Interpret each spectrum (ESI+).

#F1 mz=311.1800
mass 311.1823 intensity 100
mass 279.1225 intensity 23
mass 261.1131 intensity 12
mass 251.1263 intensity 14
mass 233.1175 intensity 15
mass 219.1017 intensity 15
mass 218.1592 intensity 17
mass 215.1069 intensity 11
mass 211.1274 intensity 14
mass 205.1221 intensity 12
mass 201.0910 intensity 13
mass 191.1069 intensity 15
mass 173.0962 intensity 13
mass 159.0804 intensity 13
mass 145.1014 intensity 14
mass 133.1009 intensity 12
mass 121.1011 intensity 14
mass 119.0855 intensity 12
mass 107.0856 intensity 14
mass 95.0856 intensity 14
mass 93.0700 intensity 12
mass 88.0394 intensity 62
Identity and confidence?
Small ions: 145.1014 C11H13+, 133.1009 C10H13+, 121.1011 C9H13+, 119.0855 C9H11+, 107.0856 C8H11+, 95.0856 C7H11+, 93.0700 C7H9+, 88.0394 C3H6NO2+. tR 7.3 min.

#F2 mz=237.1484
mass 237.1483 intensity 100 annotation precursor
mass 219.1382 intensity 16 annotation C14H19O2+ (loss of H2O)
mass 209.1728 intensity 10
mass 205.1222 intensity 14 annotation C13H17O2+ (loss of CH4O)
mass 205.0860 intensity 12
mass 199.0966 intensity 91
mass 179.1066 intensity 10 annotation C11H15O2+ (loss of C3H6O)
mass 177.1273 intensity 16 annotation C12H17O+ (loss of C2H4O2)
mass 177.0912 intensity 20 annotation C11H13O2+ (loss of C3H8O)
mass 163.1119 intensity 13 annotation C11H15O+ (loss of C3H6O2)
mass 163.0755 intensity 12 annotation C10H11O2+ (loss of C4H10O)
mass 159.1168 intensity 13 annotation C12H15+ (loss of C2H6O3)
mass 159.0806 intensity 14 annotation C11H11O+ (loss of C3H10O2)
mass 149.0961 intensity 11 annotation C10H13O+ (loss of C4H8O2)
mass 145.1010 intensity 10 annotation C11H13+ (loss of C3H8O3)
mass 135.0805 intensity 10 annotation C9H11O+
mass 133.1012 intensity 10 annotation C10H13+
mass 131.0856 intensity 14 annotation C10H11+
mass 125.0234 intensity 22 annotation C6H5O3+
mass 121.1012 intensity 10 annotation C9H13+
mass 107.0855 intensity 12 annotation C8H11+
mass 93.0699 intensity 11 annotation C7H9+
Identity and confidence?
Ion C14H21O3+, likely [M+H]+ of C14H20O3; structure open. Confidence 0.89. tR 7.2 min.

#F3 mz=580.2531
mass 457.1980 intensity 21 annotation C22H34O8P+
mass 447.3463 intensity 10
mass 377.2334 intensity 40 annotation C22H33O5+
mass 303.1953 intensity 100 annotation C19H27O3+
mass 189.0912 intensity 9 annotation C12H13O2+
mass 187.1115 intensity 16 annotation C13H15O+
mass 185.0966 intensity 9 annotation C13H13O+
mass 173.1328 intensity 17 annotation C13H17+
mass 165.0916 intensity 9 annotation C10H13O2+
mass 149.0966 intensity 15 annotation C10H13O+
mass 147.1167 intensity 15 annotation C11H15+
mass 145.1018 intensity 16 annotation C11H13+
mass 137.0600 intensity 30 annotation C8H9O2+
mass 131.0856 intensity 19 annotation C10H11+
mass 121.1016 intensity 10 annotation C9H13+
mass 119.0858 intensity 19 annotation C9H11+
mass 107.0854 intensity 15 annotation C8H11+
mass 105.0699 intensity 18 annotation C8H9+
mass 95.0856 intensity 21 annotation C7H11+
mass 95.0491 intensity 10 annotation C6H7O+
mass 89.0598 intensity 23 annotation C4H9O2+
mass 79.0543 intensity 15 annotation C6H7+
What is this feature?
Tentative composition C25H43NO12P+. Confidence 0.59. tR 7.2 min.

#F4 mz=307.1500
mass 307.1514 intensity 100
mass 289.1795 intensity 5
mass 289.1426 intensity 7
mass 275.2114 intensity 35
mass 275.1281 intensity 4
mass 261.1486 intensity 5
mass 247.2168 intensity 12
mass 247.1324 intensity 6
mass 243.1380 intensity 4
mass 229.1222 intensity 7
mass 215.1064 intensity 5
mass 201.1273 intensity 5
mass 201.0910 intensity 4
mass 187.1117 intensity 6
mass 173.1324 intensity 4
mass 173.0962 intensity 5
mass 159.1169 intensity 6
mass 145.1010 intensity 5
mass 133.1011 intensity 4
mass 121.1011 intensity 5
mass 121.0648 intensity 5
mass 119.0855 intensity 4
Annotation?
Small ions: 145.1010 C11H13+, 133.1011 C10H13+, 121.1011 C9H13+, 121.0648 C8H9O+, 119.0855 C9H11+. tR 7.4 min.

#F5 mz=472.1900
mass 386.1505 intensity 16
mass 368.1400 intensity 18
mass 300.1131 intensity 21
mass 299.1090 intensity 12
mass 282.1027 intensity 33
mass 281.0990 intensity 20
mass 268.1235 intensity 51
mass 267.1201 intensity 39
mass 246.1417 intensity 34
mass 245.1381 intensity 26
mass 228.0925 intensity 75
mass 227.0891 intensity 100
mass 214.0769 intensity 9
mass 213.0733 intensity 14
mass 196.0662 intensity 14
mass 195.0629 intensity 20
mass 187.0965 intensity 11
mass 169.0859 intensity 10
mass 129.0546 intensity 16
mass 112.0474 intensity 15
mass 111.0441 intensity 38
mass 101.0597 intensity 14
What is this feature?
Small ions: 129.0546 C6H9O3+, 111.0441 C6H7O2+, 101.0597 C5H9O2+. tR 7.2 min.

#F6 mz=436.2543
mass 419.2168 intensity 35
mass 419.1680 intensity 28
mass 401.2003 intensity 38
mass 401.1491 intensity 25
mass 387.1869 intensity 19
mass 383.1882 intensity 24
mass 373.1606 intensity 17
mass 369.1736 intensity 18
mass 355.1913 intensity 23
mass 355.1530 intensity 17
mass 341.1728 intensity 17
mass 201.1121 intensity 100 annotation C10H17O4+
mass 183.1015 intensity 18 annotation C10H15O3+
mass 147.0654 intensity 46 annotation C6H11O4+
mass 129.0546 intensity 59 annotation C6H9O3+
mass 119.0859 intensity 18 annotation C9H11+
mass 111.0440 intensity 40 annotation C6H7O2+
mass 105.0697 intensity 18 annotation C8H9+
mass 101.0599 intensity 27 annotation C5H9O2+
mass 95.0854 intensity 17 annotation C7H11+
mass 93.0699 intensity 21 annotation C7H9+
mass 81.0701 intensity 20 annotation C6H9+
What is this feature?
Tentative composition C20H38NO9+. This ion alone may not settle the call. Confidence 0.85. tR 7.4 min.

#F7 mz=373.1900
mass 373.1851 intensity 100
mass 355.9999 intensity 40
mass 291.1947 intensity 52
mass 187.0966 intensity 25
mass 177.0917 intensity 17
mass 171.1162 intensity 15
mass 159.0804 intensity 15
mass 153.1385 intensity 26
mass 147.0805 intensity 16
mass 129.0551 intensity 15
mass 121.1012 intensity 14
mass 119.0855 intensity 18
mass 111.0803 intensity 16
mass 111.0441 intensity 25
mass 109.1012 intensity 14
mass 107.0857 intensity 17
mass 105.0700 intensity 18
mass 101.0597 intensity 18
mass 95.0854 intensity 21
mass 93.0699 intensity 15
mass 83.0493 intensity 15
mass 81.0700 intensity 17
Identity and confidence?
Small ions: 153.1385 C9H17N2+, 129.0551 C6H9O3+, 121.1012 C9H13+, 119.0855 C9H11+, 111.0803 C7H11O+, 111.0441 C6H7O2+, 109.1012 C8H13+, 107.0857 C8H11+, 105.0700 C8H9+, 101.0597 C5H9O2+, 95.0854 C7H11+, 93.0699 C7H9+, 83.0493 C5H7O+, 81.0700 C6H9+. tR 7.3 min.

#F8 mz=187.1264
mass 187.1264 intensity 48 annotation precursor
mass 145.1012 intensity 5
mass 142.0685 intensity 5 annotation C7H12NS+ (loss of C2H7N)
mass 131.0856 intensity 3
mass 109.1012 intensity 4
mass 105.0481 intensity 4
mass 88.0216 intensity 100 annotation C3H6NS+ (loss of C6H13N)
mass 83.0857 intensity 23 annotation C6H11+ from *C1CCCCC1
What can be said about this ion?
Likely 3-cyclohexyl-1,1-dimethylthiourea, CN(C)C(=S)NC1CCCCC1 (C9H18N2S, [M+H]+). Confidence 0.74. tR 7.4 min.
Candidates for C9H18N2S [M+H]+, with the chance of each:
  0.74 3-cyclohexyl-1,1-dimethylthiourea, CN(C)C(=S)NC1CCCCC1
  0.26 not listed

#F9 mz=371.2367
mass 371.2366 intensity 100 annotation precursor
mass 289.1592 intensity 4 annotation C13H25N2O3S+ (loss of C6H10)
mass 216.0690 intensity 4 annotation C9H14NO3S+
mass 202.0533 intensity 23 annotation C8H12NO3S+
mass 184.0428 intensity 14 annotation C8H10NO2S+
mass 159.0475 intensity 6 annotation C7H11O2S+
mass 157.0862 intensity 2 annotation C8H13O3+
mass 156.0481 intensity 4 annotation C7H10NOS+
mass 153.1387 intensity 30 annotation C9H17N2+
mass 142.0322 intensity 18 annotation C6H8NOS+
mass 133.1010 intensity 2 annotation C10H13+
mass 133.0792 intensity 10 annotation C5H13N2S+
mass 130.0323 intensity 12 annotation C5H8NOS+
mass 125.0598 intensity 10 annotation C7H9O2+
mass 116.0527 intensity 6 annotation C5H10NS+
mass 107.0858 intensity 2 annotation C8H11+
mass 101.0598 intensity 3 annotation C5H9O2+
mass 99.0917 intensity 19 annotation C5H11N2+
mass 97.0649 intensity 12 annotation C6H9O+
mass 95.0857 intensity 2 annotation C7H11+
mass 83.0857 intensity 5 annotation C6H11+
mass 83.0495 intensity 3 annotation C5H7O+
Which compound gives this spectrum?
Tentative composition C19H35N2O3S+. A better scan would help confirm this. Confidence 0.79. tR 7.2 min.

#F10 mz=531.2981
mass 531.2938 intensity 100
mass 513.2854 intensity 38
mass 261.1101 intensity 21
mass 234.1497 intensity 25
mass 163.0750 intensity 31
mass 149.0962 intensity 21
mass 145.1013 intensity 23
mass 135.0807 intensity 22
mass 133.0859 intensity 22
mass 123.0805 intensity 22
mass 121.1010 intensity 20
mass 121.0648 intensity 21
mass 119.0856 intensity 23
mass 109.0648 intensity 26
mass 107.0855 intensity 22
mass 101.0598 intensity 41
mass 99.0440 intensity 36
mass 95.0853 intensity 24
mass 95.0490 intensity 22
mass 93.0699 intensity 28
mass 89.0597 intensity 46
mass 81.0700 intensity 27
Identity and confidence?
Small ions: 149.0962 C10H13O+, 145.1013 C11H13+, 135.0807 C9H11O+, 133.0859 C6H13O3+, 123.0805 C8H11O+, 121.1010 C9H13+, 121.0648 C8H9O+, 119.0856 C9H11+, 109.0648 C7H9O+, 107.0855 C8H11+, 101.0598 C5H9O2+, 99.0440 C5H7O2+, 95.0853 C7H11+, 95.0490 C6H7O+, 93.0699 C7H9+, 89.0597 C4H9O2+, 81.0700 C6H9+. Possible markers: 133.0859 (polyethylene glycol unit), 89.0597 (polyethylene glycol unit). tR 7.4 min.

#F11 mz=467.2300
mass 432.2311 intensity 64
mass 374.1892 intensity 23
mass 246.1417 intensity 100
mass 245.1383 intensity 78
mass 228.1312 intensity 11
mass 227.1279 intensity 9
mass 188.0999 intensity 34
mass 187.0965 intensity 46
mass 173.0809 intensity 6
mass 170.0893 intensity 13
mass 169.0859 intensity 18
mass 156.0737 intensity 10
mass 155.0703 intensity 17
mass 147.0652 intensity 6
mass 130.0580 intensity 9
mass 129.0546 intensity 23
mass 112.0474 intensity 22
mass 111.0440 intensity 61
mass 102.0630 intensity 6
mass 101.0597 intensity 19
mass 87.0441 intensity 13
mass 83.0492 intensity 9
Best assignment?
Tentative composition C20H36NO11+. What was isolated is the M+1 isotope of that ion. tR 7.2 min.

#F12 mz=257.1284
mass 257.1277 intensity 100 annotation precursor
mass 242.1054 intensity 43 annotation C14H14N2O2+•
mass 229.1343 intensity 55 annotation C14H17N2O+ (loss of CO)
mass 229.0990 intensity 35
mass 228.0891 intensity 41 annotation C13H12N2O2+•
mass 212.1070 intensity 23 annotation C14H14NO+ (loss of CH3NO)
mass 207.1016 intensity 18
mass 197.1173 intensity 19
mass 179.1066 intensity 33 annotation C11H15O2+ (loss of C4H2N2)
mass 165.0910 intensity 21 annotation C10H13O2+ (loss of C5H4N2)
mass 164.0788 intensity 52
mass 163.0756 intensity 22 annotation C10H11O2+ (loss of C5H6N2)
mass 161.0961 intensity 18 annotation C11H13O+ (loss of C4H4N2O)
mass 147.0805 intensity 17 annotation C10H11O+
mass 137.0961 intensity 21 annotation C9H13O+
mass 125.0962 intensity 22 annotation C8H13O+
mass 119.0856 intensity 27 annotation C9H11+
mass 107.0854 intensity 18 annotation C8H11+
mass 106.0369 intensity 17
mass 105.0698 intensity 16 annotation C8H9+
mass 101.0234 intensity 23
mass 95.0856 intensity 18 annotation C7H11+
Identity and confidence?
Tentative composition C15H17N2O2+. A better scan would help confirm this. Confidence 0.80. tR 7.3 min.

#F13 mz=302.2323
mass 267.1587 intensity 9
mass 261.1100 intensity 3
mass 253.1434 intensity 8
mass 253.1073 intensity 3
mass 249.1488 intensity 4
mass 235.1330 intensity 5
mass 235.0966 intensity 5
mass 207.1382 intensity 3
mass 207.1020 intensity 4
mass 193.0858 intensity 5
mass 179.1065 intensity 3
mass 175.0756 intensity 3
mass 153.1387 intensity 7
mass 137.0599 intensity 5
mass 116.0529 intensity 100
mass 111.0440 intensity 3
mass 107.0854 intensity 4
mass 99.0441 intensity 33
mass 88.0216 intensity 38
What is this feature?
The ion is C16H32NO4+. A better scan would help confirm this. Much of the strong signal is not assigned to this ion. tR 7.4 min.

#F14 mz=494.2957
mass 477.2085 intensity 56
mass 459.2006 intensity 94
mass 447.3466 intensity 69
mass 431.2279 intensity 88 annotation C21H35O9+ (loss of C2H9NO)
mass 373.1888 intensity 52
mass 327.1616 intensity 85
mass 245.1375 intensity 75 annotation C12H21O5+
mass 209.1164 intensity 90 annotation C12H17O3+
mass 201.0218 intensity 45
mass 187.0964 intensity 69 annotation C9H15O4+
mass 173.0957 intensity 63 annotation C12H13O+
mass 135.0806 intensity 100 annotation C9H11O+
mass 133.0860 intensity 45 annotation C6H13O3+
mass 121.0649 intensity 49 annotation C8H9O+
mass 119.0857 intensity 50 annotation C9H11+
mass 117.0546 intensity 63 annotation C5H9O3+
mass 115.0753 intensity 47 annotation C6H11O2+
mass 111.0440 intensity 47 annotation C6H7O2+
mass 109.0647 intensity 49 annotation C7H9O+
mass 107.0857 intensity 51 annotation C8H11+
mass 95.0490 intensity 48 annotation C6H7O+
mass 89.0597 intensity 81 annotation C4H9O2+
Best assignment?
Ion C23H44NO10+, likely [M+NH4]+ of C23H40O10; structure open. A better scan would help confirm this. Confidence 0.73. tR 7.4 min.

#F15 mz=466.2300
mass 431.2277 intensity 39
mass 373.1858 intensity 16 annotation C18H29O8+ (loss of C2H7NO3)
mass 259.1174 intensity 5 annotation C12H19O6+
mass 245.1383 intensity 100 annotation C12H21O5+
mass 227.1279 intensity 11 annotation C12H19O4+
mass 187.0965 intensity 41 annotation C9H15O4+
mass 173.0808 intensity 6 annotation C8H13O4+
mass 169.0859 intensity 18 annotation C9H13O3+
mass 155.0702 intensity 16 annotation C8H11O3+
mass 129.0546 intensity 16 annotation C6H9O3+
mass 111.0440 intensity 50 annotation C6H7O2+
mass 101.0597 intensity 14 annotation C5H9O2+
mass 87.0441 intensity 10 annotation C4H7O2+
mass 83.0492 intensity 7 annotation C5H7O+
Which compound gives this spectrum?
Tentative composition C20H36NO11+. Confidence 0.68. tR 7.2 min.
Candidates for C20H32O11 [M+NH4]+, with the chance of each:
  0.36 CC(O)CC(=O)OC(C)CC(=O)OC(C)CC(=O)OC(C)CC(=O)OC(C)CC(=O)O
  0.64 not listed

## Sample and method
Source given for the study: environmental samples
Instrument: Q Exactive
Material: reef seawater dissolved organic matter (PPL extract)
Extract: solid-phase extraction (PPL)
Setting: coral reef, Moorea
Title: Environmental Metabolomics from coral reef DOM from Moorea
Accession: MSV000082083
